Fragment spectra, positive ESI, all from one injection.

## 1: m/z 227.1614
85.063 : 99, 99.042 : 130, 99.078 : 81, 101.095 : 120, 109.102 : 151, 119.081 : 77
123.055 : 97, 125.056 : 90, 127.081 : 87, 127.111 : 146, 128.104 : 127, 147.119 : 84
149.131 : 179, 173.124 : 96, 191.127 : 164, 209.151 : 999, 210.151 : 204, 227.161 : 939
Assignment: Mass differences fit H2O to 209.151. Formula candidates: C13H23O3+ 0.73. If C13H23O3+: fragments: 209.151 C13H21O2+, 149.131 C11H17+, 127.111 C8H15O+, 109.102 C8H13+, 101.095 C6H13O+. Eluted at 3.0 min.

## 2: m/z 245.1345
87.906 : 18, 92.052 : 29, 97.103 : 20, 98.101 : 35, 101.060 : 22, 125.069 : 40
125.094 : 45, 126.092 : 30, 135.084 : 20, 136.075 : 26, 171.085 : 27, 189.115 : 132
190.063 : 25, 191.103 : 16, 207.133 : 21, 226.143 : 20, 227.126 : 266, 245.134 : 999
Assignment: Mass differences fit H2O to 227.126. Small ions: 97.103 C7H13+. Eluted at 3.0 min.

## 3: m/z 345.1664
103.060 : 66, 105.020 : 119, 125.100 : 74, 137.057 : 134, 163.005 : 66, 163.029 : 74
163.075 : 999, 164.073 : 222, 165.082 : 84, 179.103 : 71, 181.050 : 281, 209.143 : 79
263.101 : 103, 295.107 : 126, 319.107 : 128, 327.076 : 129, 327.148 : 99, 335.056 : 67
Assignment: Ion formula C20H25O5+; adduct and structure open. This scan alone may not settle the call. Eluted at 3.0 min.
Ranked candidates: Secoisolariciresinol, COc1cc(CC(CO)C(CO)Cc2ccc(O)c(OC)c2)ccc1O as [M+H-H2O]+: 0.23; 3,4-Divanillyltetrahydrofuran, COc1cc(CC2COCC2Cc2ccc(O)c(OC)c2)ccc1O as [M+H]+: 0.09; not listed: 0.68
Peak assignments: 181.050 = C9H9O4+; 163.075 = C10H11O2+

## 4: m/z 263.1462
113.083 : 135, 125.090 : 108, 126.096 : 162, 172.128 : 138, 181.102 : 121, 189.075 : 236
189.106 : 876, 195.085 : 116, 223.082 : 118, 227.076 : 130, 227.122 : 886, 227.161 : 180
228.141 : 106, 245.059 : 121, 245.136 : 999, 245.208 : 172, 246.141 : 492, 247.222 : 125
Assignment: Tentative composition C12H23O6+. This scan alone may not settle the call. Much of the strong signal is not assigned to this ion. Eluted at 3.0 min.

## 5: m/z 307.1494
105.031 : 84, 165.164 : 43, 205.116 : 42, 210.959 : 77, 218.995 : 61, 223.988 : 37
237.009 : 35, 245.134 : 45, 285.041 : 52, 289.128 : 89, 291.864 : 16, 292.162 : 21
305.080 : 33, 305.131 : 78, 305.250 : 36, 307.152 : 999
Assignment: Tentative composition C15H24NaO5+. Another ion of the same compound would help confirm this. Eluted at 3.1 min.

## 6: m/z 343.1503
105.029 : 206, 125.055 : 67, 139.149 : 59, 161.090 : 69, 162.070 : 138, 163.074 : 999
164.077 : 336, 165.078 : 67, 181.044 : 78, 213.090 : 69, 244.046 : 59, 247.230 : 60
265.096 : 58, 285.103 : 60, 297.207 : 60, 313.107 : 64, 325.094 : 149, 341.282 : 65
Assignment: Tentatively Di(propylene glycol) dibenzoate, CC(COCC(C)OC(=O)c1ccccc1)OC(=O)c1ccccc1 (C20H22O5, [M+H]+). Eluted at 3.1 min.
Ranked candidates for C20H22O5 [M+H]+: Di(propylene glycol) dibenzoate, CC(COCC(C)OC(=O)c1ccccc1)OC(=O)c1ccccc1: 0.52; 2-(2-benzoyloxypropoxy)propyl benzoate, CC(COC(=O)c1ccccc1)OCC(C)OC(=O)c1ccccc1: 0.05; 3-(3-benzoyloxypropoxy)propyl benzoate, O=C(OCCCOCCCOC(=O)c1ccccc1)c1ccccc1: 0.03; not listed: 0.40
Peak assignments: 313.107 = C18H17O5+ (loss of C2H6); 213.090 = C14H13O2+; 163.074 = C10H11O2+

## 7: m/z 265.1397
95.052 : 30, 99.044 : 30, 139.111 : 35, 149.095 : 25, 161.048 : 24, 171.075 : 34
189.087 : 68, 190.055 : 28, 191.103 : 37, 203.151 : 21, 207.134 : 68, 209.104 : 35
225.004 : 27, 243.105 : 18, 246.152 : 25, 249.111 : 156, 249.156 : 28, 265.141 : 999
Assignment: Tentative composition C15H21O4+. This scan alone may not settle the call. Eluted at 3.1 min.

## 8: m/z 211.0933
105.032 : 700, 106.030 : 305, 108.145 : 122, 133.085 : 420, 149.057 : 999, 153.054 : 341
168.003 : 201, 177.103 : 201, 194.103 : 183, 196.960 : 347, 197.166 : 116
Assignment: Not annotated. Eluted at 3.2 min.

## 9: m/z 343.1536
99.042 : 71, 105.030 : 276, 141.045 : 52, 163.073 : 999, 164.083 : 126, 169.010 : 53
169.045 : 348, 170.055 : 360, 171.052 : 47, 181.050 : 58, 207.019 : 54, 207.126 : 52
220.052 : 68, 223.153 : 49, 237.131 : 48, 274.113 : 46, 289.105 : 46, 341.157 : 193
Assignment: Ion formula C20H23O5+; adduct and structure open. Much of the strong signal is not assigned to this ion. Eluted at 3.2 min.

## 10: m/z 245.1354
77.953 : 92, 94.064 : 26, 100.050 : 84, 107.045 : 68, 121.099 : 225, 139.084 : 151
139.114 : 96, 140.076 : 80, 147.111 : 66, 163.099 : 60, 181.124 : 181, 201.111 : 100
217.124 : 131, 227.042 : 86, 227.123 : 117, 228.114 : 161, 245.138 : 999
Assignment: Tentative composition C12H21O5+. This scan alone may not settle the call. Eluted at 3.2 min.

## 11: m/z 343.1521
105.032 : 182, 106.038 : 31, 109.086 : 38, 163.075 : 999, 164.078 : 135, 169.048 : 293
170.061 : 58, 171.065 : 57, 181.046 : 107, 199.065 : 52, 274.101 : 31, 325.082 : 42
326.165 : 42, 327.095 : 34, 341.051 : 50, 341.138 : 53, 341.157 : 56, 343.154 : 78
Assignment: Tentatively Di(propylene glycol) dibenzoate, CC(COCC(C)OC(=O)c1ccccc1)OC(=O)c1ccccc1 (C20H22O5, [M+H]+). Eluted at 3.2 min.
Ranked candidates for C20H22O5 [M+H]+: Di(propylene glycol) dibenzoate, CC(COCC(C)OC(=O)c1ccccc1)OC(=O)c1ccccc1: 0.52; 2-(2-benzoyloxypropoxy)propyl benzoate, CC(COC(=O)c1ccccc1)OCC(C)OC(=O)c1ccccc1: 0.06; 3-(3-benzoyloxypropoxy)propyl benzoate, O=C(OCCCOCCCOC(=O)c1ccccc1)c1ccccc1: 0.05; not listed: 0.37
Peak assignments: 343.154 = C20H23O5+ (precursor); 171.065 = C8H11O4+; 169.048 = C8H9O4+; 163.075 = C10H11O2+

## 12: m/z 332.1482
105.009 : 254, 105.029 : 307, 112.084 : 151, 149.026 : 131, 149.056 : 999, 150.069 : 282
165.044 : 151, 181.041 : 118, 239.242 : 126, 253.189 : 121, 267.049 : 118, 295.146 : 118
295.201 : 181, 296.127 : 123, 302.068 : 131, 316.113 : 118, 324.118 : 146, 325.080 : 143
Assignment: Ion formula C18H22NO5+; adduct and structure open. This scan alone may not settle the call. Much of the strong signal is not assigned to this ion. Eluted at 3.2 min.

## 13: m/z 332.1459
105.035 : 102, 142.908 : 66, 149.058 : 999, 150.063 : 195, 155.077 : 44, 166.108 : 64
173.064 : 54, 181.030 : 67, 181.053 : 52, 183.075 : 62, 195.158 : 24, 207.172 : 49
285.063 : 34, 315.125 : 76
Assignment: [M+NH4]+ of C18H18O5, probably Diethylene glycol dibenzoate, O=C(OCCOCCOC(=O)c1ccccc1)c1ccccc1. Eluted at 3.2 min.
Ranked candidates for C18H18O5 [M+NH4]+: Diethylene glycol dibenzoate, O=C(OCCOCCOC(=O)c1ccccc1)c1ccccc1: 0.75; not listed: 0.25
Peak assignments: 315.125 = C18H19O5+ (loss of NH3); 166.108 = C6H16NO4+; 149.058 = C9H9O2+ (piece *CCOC(=O)c1ccccc1); 105.035 = C7H5O+ benzoyl

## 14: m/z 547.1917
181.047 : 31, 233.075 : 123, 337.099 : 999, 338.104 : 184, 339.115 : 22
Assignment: Formula candidates: C26H31N2O11+ 0.08. Eluted at 3.3 min.

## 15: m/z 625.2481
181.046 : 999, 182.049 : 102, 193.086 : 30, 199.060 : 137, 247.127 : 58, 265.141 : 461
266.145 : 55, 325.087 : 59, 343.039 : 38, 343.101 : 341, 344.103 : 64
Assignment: Tentative composition C30H41O14+. This scan alone may not settle the call. Much of the strong signal is not assigned to this ion. Eluted at 3.3 min.

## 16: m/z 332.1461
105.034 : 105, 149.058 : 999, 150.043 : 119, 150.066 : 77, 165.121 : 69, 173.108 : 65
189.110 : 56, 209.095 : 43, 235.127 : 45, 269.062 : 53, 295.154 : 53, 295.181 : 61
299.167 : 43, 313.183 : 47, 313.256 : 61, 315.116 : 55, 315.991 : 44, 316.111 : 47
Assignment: Ion formula C18H22NO5+; adduct and structure open. This scan alone may not settle the call. Much of the strong signal is not assigned to this ion. Eluted at 3.3 min.

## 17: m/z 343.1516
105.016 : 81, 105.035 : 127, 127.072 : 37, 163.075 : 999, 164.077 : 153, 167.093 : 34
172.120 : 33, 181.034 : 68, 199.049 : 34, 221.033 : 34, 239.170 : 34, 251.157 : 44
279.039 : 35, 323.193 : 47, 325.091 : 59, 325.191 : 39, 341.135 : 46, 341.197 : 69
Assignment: Tentatively Di(propylene glycol) dibenzoate, CC(COCC(C)OC(=O)c1ccccc1)OC(=O)c1ccccc1 (C20H22O5, [M+H]+). Eluted at 3.4 min.
Ranked candidates for C20H22O5 [M+H]+: Di(propylene glycol) dibenzoate, CC(COCC(C)OC(=O)c1ccccc1)OC(=O)c1ccccc1: 0.60; 2-(2-benzoyloxypropoxy)propyl benzoate, CC(COC(=O)c1ccccc1)OCC(C)OC(=O)c1ccccc1: 0.05; not listed: 0.35
Peak assignments: 163.075 = C10H11O2+; 105.035 = C7H5O+

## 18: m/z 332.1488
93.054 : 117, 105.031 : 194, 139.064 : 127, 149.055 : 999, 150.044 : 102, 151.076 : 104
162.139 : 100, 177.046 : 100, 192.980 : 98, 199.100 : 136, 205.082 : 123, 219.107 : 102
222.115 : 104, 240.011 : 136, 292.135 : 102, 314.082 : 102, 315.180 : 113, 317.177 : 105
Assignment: Tentative composition C18H22NO5+. This scan alone may not settle the call. Much of the strong signal is not assigned to this ion. Eluted at 3.4 min.

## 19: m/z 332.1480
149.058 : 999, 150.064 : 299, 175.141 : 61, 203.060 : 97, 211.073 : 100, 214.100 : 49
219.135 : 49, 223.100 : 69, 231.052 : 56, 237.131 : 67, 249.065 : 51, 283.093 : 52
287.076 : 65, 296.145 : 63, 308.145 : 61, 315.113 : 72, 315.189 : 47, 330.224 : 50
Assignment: Likely formula C18H18O5 ([M+NH4]+, ion C18H22NO5+). This scan alone may not settle the call. Eluted at 3.4 min.
Ranked candidates for C18H18O5 [M+NH4]+: Diethylene glycol dibenzoate, O=C(OCCOCCOC(=O)c1ccccc1)c1ccccc1: 0.32; not listed: 0.68
Peak assignments: 149.058 = C9H9O2+

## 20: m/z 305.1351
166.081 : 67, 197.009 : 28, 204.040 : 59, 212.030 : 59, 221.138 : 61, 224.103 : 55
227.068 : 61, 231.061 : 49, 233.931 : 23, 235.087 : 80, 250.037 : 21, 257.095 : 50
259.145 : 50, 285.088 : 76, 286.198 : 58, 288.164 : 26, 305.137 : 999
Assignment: Tentative composition C15H22NaO5+. Another ion of the same compound would help confirm this. Eluted at 3.4 min.

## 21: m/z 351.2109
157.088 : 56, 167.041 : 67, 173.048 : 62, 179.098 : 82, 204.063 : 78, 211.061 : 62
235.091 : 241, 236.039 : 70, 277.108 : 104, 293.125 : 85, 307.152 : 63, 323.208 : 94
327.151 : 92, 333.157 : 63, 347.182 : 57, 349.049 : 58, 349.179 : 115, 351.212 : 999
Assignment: Tentative composition C18H32NaO5+. Another ion of the same compound would help confirm this. Eluted at 3.4 min.

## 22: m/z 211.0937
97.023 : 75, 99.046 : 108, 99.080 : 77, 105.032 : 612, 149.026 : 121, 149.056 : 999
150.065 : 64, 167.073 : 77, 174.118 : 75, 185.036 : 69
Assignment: Ion formula C11H15O4+; adduct and structure open. This scan alone may not settle the call. Much of the strong signal is not assigned to this ion. Eluted at 3.5 min.

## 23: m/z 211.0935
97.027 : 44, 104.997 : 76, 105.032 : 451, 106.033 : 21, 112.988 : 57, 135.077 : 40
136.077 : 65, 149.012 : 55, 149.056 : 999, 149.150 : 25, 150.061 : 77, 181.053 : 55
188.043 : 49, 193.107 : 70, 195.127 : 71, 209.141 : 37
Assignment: Ion formula C11H15O4+; adduct and structure open. This scan alone may not settle the call. Much of the strong signal is not assigned to this ion. Eluted at 3.5 min.

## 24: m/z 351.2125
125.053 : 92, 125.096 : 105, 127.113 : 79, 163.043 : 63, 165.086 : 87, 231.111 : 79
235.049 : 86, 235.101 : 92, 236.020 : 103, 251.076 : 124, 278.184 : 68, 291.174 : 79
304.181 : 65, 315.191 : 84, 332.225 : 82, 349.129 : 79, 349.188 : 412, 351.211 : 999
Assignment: Tentative composition C18H32NaO5+. Another ion of the same compound would help confirm this. Eluted at 3.5 min.

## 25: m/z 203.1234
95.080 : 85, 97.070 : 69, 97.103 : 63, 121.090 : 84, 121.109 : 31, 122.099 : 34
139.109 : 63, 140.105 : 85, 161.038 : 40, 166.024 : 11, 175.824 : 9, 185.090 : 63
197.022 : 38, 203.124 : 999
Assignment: Mass differences fit CH2O2 + H2O to 139.109. Small ions: 97.103 C7H13+. Eluted at 3.5 min.

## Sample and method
Organism or sample type: Homo sapiens
Mass spectrometer: maXis
Material: skin swab
Treatment: decomposition of donor body outdoors
Method: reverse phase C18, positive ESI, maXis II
Clinical group: deceased
Extract: 80% methanol
Title: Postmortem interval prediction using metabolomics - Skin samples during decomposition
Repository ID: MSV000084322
